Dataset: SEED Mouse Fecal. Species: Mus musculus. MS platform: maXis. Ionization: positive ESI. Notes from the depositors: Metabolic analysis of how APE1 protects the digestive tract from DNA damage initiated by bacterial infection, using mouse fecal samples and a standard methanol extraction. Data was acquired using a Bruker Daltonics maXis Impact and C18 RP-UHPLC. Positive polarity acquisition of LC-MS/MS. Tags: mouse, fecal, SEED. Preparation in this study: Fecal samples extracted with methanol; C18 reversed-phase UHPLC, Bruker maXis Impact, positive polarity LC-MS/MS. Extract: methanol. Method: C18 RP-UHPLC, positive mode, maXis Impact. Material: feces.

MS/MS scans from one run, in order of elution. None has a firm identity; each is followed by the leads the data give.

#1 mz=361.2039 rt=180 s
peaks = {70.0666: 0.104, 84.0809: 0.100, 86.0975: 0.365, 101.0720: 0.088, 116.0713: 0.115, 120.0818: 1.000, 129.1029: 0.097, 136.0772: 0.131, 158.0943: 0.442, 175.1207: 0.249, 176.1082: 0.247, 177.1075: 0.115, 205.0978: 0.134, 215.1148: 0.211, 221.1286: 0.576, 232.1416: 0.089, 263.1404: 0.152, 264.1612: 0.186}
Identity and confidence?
Fragments with one fitting formula: 136.0772 C8H10NO+, 120.0818 C8H10N+, 116.0713 C5H10NO2+, 101.0720 C4H9N2O+, 86.0975 C5H12N+, 84.0809 C5H10N+, 70.0666 C4H8N+. Possible markers: 120.0818 (phenylalanine immonium), 86.0975 (leucine or isoleucine immonium).

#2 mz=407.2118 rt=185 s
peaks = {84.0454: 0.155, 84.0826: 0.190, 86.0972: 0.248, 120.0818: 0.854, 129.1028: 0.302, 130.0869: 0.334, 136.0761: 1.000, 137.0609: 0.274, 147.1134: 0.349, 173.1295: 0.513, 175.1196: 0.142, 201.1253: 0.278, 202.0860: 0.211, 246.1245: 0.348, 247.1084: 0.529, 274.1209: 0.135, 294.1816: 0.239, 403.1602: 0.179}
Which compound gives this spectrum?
Fragments with one fitting formula: 120.0818 C8H10N+, 86.0972 C5H12N+, 84.0454 C4H6NO+. Possible markers: 120.0818 (phenylalanine immonium), 86.0972 (leucine or isoleucine immonium), 84.0454 (glutamate or glutamine fragment).

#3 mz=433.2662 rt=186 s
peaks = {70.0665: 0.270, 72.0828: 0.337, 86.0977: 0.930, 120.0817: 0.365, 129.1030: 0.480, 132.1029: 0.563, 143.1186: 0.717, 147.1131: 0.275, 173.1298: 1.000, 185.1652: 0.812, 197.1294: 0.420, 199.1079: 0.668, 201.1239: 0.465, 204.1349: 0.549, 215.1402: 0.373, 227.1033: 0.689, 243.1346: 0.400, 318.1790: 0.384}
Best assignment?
Fragments with one fitting formula: 147.1131 C6H15N2O2+, 120.0817 C8H10N+, 86.0977 C5H12N+, 70.0665 C4H8N+. Possible markers: 120.0817 (phenylalanine immonium), 86.0977 (leucine or isoleucine immonium), 70.0665 (proline immonium).

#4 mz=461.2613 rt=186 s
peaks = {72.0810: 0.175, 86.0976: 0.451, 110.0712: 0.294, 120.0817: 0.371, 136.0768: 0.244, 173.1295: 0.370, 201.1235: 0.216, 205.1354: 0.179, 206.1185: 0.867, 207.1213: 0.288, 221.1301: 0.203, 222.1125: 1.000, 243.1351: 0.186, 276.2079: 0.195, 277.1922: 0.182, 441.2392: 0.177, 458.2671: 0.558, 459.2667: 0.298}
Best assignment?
Fragments with one fitting formula: 120.0817 C8H10N+, 86.0976 C5H12N+, 72.0810 C4H10N+. Possible markers: 120.0817 (phenylalanine immonium), 86.0976 (leucine or isoleucine immonium).

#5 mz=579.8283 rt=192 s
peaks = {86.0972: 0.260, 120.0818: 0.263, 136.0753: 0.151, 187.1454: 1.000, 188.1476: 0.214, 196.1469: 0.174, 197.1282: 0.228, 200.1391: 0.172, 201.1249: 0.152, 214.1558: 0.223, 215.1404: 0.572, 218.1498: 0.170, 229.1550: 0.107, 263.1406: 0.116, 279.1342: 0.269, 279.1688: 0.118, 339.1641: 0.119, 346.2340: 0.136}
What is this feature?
Fragments with one fitting formula: 120.0818 C8H10N+, 86.0972 C5H12N+. Possible markers: 120.0818 (phenylalanine immonium), 86.0972 (leucine or isoleucine immonium).

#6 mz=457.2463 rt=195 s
peaks = {70.0664: (0.207, "C4H8N+"), 86.0970: (0.230, "C5H12N+"), 98.0610: (0.161, "C5H8NO+"), 126.0561: (0.258, "C6H8NO2+"), 136.0768: (0.173, "C8H10NO+"), 195.1142: (0.101, "C10H15N2O2+"), 197.1278: 0.120, 206.1179: (0.099, "C12H16NO2+"), 215.1402: (0.093, "C10H19N2O3+"), 228.1350: (0.086, "C10H18N3O3+"), 229.1557: (0.151, "C11H21N2O3+"), 243.1336: (0.107, "C11H19N2O4+"), 263.1399: (1.000, "C14H19N2O3+"), 264.1446: 0.161, 325.0722: 0.103, 360.1918: (0.627, "C19H26N3O4+ loss of C5H7NO"), 361.1950: 0.155, 457.2448: (0.125, "precursor")}
What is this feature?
Ion C24H33N4O5+, likely [M+H]+ of C24H32N4O5; structure open. (p = 0.89).
Ranked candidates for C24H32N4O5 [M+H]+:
  O=C(O)C(Cc1ccccc1)NC(=O)C1CCCN1C(=O)C1CCCN1C(=O)C1CCCN1 (in silico), p=0.21
  none of these, p=0.79

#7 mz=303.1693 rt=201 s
peaks = {70.0662: (0.175, "C4H8N+"), 84.0444: (0.089, "C4H6NO+"), 86.0969: (0.241, "C5H12N+"), 101.0726: (0.109, "C4H9N2O+"), 110.0721: (0.115, "C5H8N3+"), 120.0809: (0.487, "C8H10N+"), 129.1004: 0.105, 130.0510: (0.109, "C5H8NO3+"), 142.1226: (0.091, "C8H16NO+"), 143.1204: 0.067, 146.1184: (0.061, "C7H16NO2+"), 147.0783: (0.113, "C5H11N2O3+"), 153.0186: (0.119, "C7H5O4+"), 156.0780: (0.080, "C6H10N3O2+"), 187.1454: (1.000, "C9H19N2O2+"), 188.1448: 0.070, 215.1414: (0.068, "C10H19N2O3+ loss of C2H4N2O2"), 228.0472: 0.100}
Which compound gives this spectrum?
Best ion formula, uncertain: C12H23N4O5+. The call may need more than this one scan. (p = 0.66).
Ranked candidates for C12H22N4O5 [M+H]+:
  Gly-Val-Gln, CC(C)C(NC(=O)CN)C(=O)NC(CCC(N)=O)C(=O)O, p=0.21
  Val-Gly-Gln, CC(C)C(N)C(=O)NCC(=O)NC(CCC(N)=O)C(=O)O, p=0.03
  none of these, p=0.76

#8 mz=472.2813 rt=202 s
peaks = {86.0972: (0.331, "C5H12N+"), 110.0724: (0.200, "C5H8N3+"), 120.0807: (0.342, "C8H10N+"), 136.0758: (0.203, "C8H10NO+"), 137.0604: (0.170, "C8H9O2+"), 159.0928: (0.172, "C10H11N2+"), 187.1089: (0.154, "C8H15N2O3+"), 187.1444: (0.130, "C9H19N2O2+"), 206.1187: (1.000, "C12H16NO2+"), 207.1214: 0.155, 213.1240: (0.157, "C10H17N2O3+"), 229.1553: (0.225, "C11H21N2O3+"), 235.1458: (0.149, "C13H19N2O2+"), 236.1292: (0.896, "C13H18NO3+"), 243.1343: (0.143, "C11H19N2O4+"), 276.2065: 0.148, 277.1905: 0.145, 472.2813: (0.545, "precursor")}
Best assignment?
Ion C26H38N3O5+, likely [M+H]+ of C26H37N3O5; structure open. (p = 0.87)

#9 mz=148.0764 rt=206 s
peaks = {77.0409: 0.080, 79.0550: (0.048, "C6H7+ loss of C3H3NO"), 91.0548: (0.056, "C7H7+ benzyl/tropylium"), 94.0663: (0.157, "C6H8N+ loss of C3H2O"), 103.0549: (0.379, "C8H7+ loss of CH3NO"), 104.0549: 0.058, 106.0661: (1.000, "C7H8N+ loss of C2H2O"), 107.0682: 0.045, 118.0656: (0.045, "C8H8N+ loss of CH2O"), 119.0733: 0.040, 120.0829: 0.109, 128.0516: 0.044, 130.0664: (0.580, "C9H8N+ loss of H2O"), 131.0681: 0.061, 148.0763: (0.514, "precursor")}
What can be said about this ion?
[M+H]+ of C9H9NO, probably O=C1CCc2ccccc2N1. Likely class: Quinolines and derivatives. (p = 0.82).
Ranked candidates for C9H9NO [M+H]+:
  O=C1CCc2ccccc2N1, p=0.82
  none of these, p=0.18

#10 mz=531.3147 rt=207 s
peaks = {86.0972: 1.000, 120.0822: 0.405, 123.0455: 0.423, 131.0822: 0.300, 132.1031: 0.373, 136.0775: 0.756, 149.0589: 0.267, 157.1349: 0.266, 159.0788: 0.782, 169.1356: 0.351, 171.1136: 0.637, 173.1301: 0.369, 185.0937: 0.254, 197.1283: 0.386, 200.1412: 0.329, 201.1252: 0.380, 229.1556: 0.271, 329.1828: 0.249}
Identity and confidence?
Fragments with one fitting formula: 169.1356 C9H17N2O+, 136.0775 C8H10NO+, 123.0455 C7H7O2+, 120.0822 C8H10N+, 86.0972 C5H12N+. Possible markers: 136.0775 (tyrosine immonium), 120.0822 (phenylalanine immonium), 86.0972 (leucine or isoleucine immonium).

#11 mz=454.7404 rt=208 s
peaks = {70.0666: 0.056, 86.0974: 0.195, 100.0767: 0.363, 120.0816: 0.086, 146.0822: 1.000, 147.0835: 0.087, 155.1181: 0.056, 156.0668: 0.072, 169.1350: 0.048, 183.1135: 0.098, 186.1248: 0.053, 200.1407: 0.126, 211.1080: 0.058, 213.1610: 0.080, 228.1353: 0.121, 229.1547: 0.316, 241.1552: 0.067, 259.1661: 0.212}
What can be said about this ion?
Fragments with one fitting formula: 146.0822 C6H12NO3+, 120.0816 C8H10N+, 86.0974 C5H12N+, 70.0666 C4H8N+. Possible markers: 86.0974 (leucine or isoleucine immonium).

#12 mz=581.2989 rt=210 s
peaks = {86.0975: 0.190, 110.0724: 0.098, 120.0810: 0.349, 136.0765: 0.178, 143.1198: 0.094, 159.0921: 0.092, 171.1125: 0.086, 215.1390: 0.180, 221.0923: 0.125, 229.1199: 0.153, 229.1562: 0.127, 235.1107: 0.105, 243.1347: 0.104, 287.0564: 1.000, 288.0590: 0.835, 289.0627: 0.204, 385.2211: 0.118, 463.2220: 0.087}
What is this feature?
Fragments with one fitting formula: 159.0921 C10H11N2+, 143.1198 C7H15N2O+, 120.0810 C8H10N+, 86.0975 C5H12N+. Possible markers: 120.0810 (phenylalanine immonium), 86.0975 (leucine or isoleucine immonium).

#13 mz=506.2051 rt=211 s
peaks = {86.0983: 0.201, 110.0711: (0.111, "C5H8N3+"), 120.0816: (0.206, "C8H10N+"), 130.0658: (0.446, "C9H8N+"), 132.0818: (0.195, "C9H10N+"), 136.0768: (0.134, "C8H10NO+"), 144.0808: (0.204, "C10H10N+"), 156.0803: 0.122, 159.0925: (1.000, "C10H11N2+"), 160.0976: 0.114, 170.0613: (0.308, "C11H8NO+"), 187.1088: (0.128, "C8H15N2O3+"), 199.0899: 0.138, 214.0989: (0.316, "C12H12N3O+"), 215.1419: (0.118, "C13H17N3+•"), 279.1356: (0.218, "C14H19N2O4+"), 303.0976: 0.270, 345.1721: 0.154}
Identity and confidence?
Ion C26H28N5O6+, likely [M+H]+ of C26H27N5O6; structure open. (p = 0.76).
Ranked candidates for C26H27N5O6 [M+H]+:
  NC(Cc1c[nH]c2ccccc12)C(=O)NC(Cc1c[nH]c2ccccc12)C(=O)NC(CC(=O)O)C(=O)O, p=0.38
  NC(Cc1c[nH]c2ccccc12)C(=O)NC(CC(=O)O)C(=O)NC(Cc1c[nH]c2ccccc12)C(=O)O, p=0.24
  NC(CC(=O)O)C(=O)NC(Cc1c[nH]c2ccccc12)C(=O)NC(Cc1c[nH]c2ccccc12)C(=O)O, p=0.07
  none of these, p=0.31

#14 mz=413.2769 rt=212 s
peaks = {70.0663: (0.166, "C4H8N+"), 86.0975: (1.000, "C5H12N+"), 110.0730: 0.256, 116.0695: 0.241, 120.0818: (0.634, "C8H10N+"), 136.0772: (0.190, "C8H10NO+"), 141.1021: (0.325, "C7H13N2O+"), 143.1188: (0.324, "C7H15N2O+"), 145.1005: 0.135, 157.1342: (0.482, "C8H17N2O+"), 159.0925: (0.451, "C10H11N2+"), 171.1136: (0.395, "C8H15N2O2+"), 185.1295: (0.271, "C9H17N2O2+"), 187.0871: (0.158, "C11H11N2O+"), 212.1031: (0.199, "C9H14N3O3+"), 229.1526: 0.167, 245.1873: (0.186, "C12H25N2O3+"), 321.0900: 0.144}
Identity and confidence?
Best ion formula, uncertain: C20H37N4O5+. (p = 0.54)

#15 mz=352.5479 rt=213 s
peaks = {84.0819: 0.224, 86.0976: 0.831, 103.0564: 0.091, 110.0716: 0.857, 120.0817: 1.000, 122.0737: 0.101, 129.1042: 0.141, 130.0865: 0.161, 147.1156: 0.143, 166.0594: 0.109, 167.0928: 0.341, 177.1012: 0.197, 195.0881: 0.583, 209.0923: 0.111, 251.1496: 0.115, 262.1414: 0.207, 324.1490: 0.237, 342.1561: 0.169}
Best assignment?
Fragments with one fitting formula: 120.0817 C8H10N+, 86.0976 C5H12N+, 84.0819 C5H10N+. Possible markers: 120.0817 (phenylalanine immonium), 86.0976 (leucine or isoleucine immonium), 84.0819 (lysine or pipecolate immonium).

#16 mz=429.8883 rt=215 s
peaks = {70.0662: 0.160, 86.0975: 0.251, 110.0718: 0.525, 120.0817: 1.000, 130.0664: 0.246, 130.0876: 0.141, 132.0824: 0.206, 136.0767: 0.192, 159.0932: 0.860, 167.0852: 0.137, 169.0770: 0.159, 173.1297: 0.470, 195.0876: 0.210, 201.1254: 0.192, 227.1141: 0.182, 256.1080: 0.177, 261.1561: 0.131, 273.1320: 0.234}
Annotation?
Fragments with one fitting formula: 132.0824 C9H10N+, 130.0876 C6H12NO2+, 130.0664 C9H8N+, 120.0817 C8H10N+, 86.0975 C5H12N+, 70.0662 C4H8N+. Possible markers: 130.0664 (indole methylene), 120.0817 (phenylalanine immonium), 86.0975 (leucine or isoleucine immonium).

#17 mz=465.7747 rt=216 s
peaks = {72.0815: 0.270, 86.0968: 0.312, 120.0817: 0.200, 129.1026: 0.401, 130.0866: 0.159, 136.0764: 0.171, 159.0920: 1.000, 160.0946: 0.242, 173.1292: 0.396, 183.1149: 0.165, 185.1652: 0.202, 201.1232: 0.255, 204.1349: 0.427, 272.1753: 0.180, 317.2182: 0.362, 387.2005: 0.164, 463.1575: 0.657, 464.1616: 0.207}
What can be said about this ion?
Fragments with one fitting formula: 120.0817 C8H10N+, 86.0968 C5H12N+, 72.0815 C4H10N+. Possible markers: 120.0817 (phenylalanine immonium), 86.0968 (leucine or isoleucine immonium).

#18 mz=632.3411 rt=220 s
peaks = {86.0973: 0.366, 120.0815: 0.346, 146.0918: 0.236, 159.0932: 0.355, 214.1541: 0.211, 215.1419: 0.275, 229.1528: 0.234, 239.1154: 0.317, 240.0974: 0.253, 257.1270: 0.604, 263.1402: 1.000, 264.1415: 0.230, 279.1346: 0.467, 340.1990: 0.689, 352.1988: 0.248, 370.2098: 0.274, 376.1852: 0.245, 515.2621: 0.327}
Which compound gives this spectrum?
Fragments with one fitting formula: 120.0815 C8H10N+, 86.0973 C5H12N+. Possible markers: 120.0815 (phenylalanine immonium), 86.0973 (leucine or isoleucine immonium).

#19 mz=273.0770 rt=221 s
peaks = {105.0730: 0.061, 107.0487: (0.057, "C7H7O+"), 119.0481: 0.199, 119.0859: 0.053, 133.1020: 0.080, 147.0439: (0.181, "C9H7O2+"), 148.0486: 0.057, 153.0199: (1.000, "C7H5O4+"), 154.0227: 0.107, 157.1037: 0.067, 165.0767: 0.060, 171.0328: 0.064, 184.1202: 0.053, 207.0547: 0.085, 211.0725: 0.071, 227.0630: 0.078, 245.0679: 0.077, 273.0786: (0.123, "precursor")}
Which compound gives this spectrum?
[M+H]+ of C15H12O5; a weak lead is naringenin, O=C1CC(c2ccc(O)cc2)Oc2cc(O)cc(O)c21 or something close to it. (p = 0.58).
Ranked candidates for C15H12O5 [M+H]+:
  Naringenin chalcone, O=C(C=Cc1ccc(O)cc1)c1c(O)cc(O)cc1O, p=0.23
  naringenin, O=C1CC(c2ccc(O)cc2)Oc2cc(O)cc(O)c21, p=0.07
  none of these, p=0.70

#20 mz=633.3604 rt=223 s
peaks = {86.0976: (0.634, "C5H12N+"), 110.0719: (0.216, "C5H8N3+"), 120.0816: (0.274, "C8H10N+"), 136.0756: (0.228, "C8H10NO+"), 159.0917: (0.407, "C10H11N2+"), 187.1075: 0.205, 197.1298: (0.383, "C10H17N2O2+"), 201.1236: (0.278, "C9H17N2O3+"), 214.1567: (0.506, "C10H20N3O2+"), 227.1771: (0.217, "C12H23N2O2+"), 229.1567: (0.231, "C11H21N2O3+"), 242.1514: (0.544, "C11H20N3O3+"), 263.1432: 0.240, 272.1762: (0.306, "C16H22N3O+"), 279.1349: 1.000, 329.1708: 0.211, 355.2343: 0.406, 357.1689: 0.234}
Annotation?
Best ion formula, uncertain: C31H49N6O8+. (p = 0.54)

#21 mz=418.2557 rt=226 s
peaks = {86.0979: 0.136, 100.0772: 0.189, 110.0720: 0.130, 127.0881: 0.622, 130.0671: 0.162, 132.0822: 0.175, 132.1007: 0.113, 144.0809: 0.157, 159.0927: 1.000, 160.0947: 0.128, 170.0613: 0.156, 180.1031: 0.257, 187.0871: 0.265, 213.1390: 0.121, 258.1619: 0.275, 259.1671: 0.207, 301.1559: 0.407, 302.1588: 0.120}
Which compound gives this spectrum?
Fragments with one fitting formula: 132.0822 C9H10N+, 127.0881 C6H11N2O+, 100.0772 C5H10NO+, 86.0979 C5H12N+.

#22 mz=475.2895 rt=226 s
peaks = {86.0969: (0.290, "C5H12N+"), 110.0716: (0.120, "C5H8N3+"), 116.0704: (0.442, "C5H10NO2+"), 120.0816: (0.590, "C8H10N+"), 132.1010: 0.073, 137.0601: (0.086, "C8H9O2+"), 142.1242: (0.081, "C8H16NO+"), 159.0927: (0.127, "C10H11N2+"), 169.1338: (0.139, "C9H17N2O+"), 187.1093: (0.094, "C8H15N2O3+"), 187.1452: (1.000, "C9H19N2O2+"), 188.1473: 0.083, 201.1266: (0.192, "C12H15N3+•"), 215.1404: (0.399, "C10H19N2O3+"), 217.1373: 0.124, 233.1649: (0.087, "C14H21N2O+"), 245.1332: (0.071, "C19H17+"), 263.1414: (0.418, "C14H19N2O3+")}
Best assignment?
Ion C25H39N4O5+, likely [M+H]+ of C25H38N4O5; structure open. Likely class: Polypeptides. (p = 0.81)

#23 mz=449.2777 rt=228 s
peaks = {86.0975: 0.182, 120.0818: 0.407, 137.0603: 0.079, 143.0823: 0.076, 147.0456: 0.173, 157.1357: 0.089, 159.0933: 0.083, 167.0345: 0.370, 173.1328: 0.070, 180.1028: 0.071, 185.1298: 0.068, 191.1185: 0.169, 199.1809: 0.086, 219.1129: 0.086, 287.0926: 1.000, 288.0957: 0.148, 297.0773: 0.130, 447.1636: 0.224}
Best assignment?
Best ion formula, uncertain: C23H37N4O5+. A better scan would help confirm this. Some main peaks are unassigned, so the spectrum may be mixed.

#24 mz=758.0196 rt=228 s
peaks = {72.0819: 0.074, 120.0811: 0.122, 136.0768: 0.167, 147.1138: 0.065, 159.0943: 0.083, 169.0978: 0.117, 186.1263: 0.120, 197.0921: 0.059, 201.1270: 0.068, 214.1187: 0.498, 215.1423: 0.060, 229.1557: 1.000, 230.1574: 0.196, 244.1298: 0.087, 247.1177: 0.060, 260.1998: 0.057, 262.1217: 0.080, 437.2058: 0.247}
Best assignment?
Fragments with one fitting formula: 120.0811 C8H10N+, 72.0819 C4H10N+.

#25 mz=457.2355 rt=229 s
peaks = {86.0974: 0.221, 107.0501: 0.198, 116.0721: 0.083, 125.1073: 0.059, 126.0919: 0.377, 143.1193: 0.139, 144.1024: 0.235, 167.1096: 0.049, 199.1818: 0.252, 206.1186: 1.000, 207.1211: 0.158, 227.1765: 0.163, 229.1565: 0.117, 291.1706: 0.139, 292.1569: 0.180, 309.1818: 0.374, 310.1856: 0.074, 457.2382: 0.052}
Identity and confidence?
Fragments with one fitting formula: 143.1193 C7H15N2O+, 116.0721 C5H10NO2+, 86.0974 C5H12N+. Possible markers: 86.0974 (leucine or isoleucine immonium).
